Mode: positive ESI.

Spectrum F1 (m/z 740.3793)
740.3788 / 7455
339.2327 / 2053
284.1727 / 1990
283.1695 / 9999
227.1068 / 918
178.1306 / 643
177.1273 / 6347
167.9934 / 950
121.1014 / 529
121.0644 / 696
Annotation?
Low-mass fragments fit 121.1014 C9H13+, 121.0644 C8H9O+. Formula: undetermined. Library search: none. It comes off at 17.7 min.

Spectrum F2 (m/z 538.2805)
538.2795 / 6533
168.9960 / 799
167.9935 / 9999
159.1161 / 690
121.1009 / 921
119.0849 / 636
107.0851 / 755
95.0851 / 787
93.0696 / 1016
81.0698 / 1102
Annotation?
Low-mass fragments fit 159.1161 C12H15+, 121.1009 C9H13+, 119.0849 C9H11+, 107.0851 C8H11+, 95.0851 C7H11+, 93.0696 C7H9+, 81.0698 C6H9+. Formula: undetermined. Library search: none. It comes off at 17.7 min.

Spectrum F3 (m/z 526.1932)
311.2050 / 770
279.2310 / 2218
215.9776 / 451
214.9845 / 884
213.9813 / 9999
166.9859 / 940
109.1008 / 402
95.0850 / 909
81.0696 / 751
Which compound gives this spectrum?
Low-mass fragments fit 95.0850 C7H11+, 81.0696 C6H9+. Formula candidates: C19H39NNaO10P2+ 0.24. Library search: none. It comes off at 17.8 min.

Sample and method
Organism: Burkholderia cenocepacia
Acquired on: impact II
Strain: J2315
Medium: M9 minimal medium
Method: positive mode, impact II
Extract: C18 SPE
Data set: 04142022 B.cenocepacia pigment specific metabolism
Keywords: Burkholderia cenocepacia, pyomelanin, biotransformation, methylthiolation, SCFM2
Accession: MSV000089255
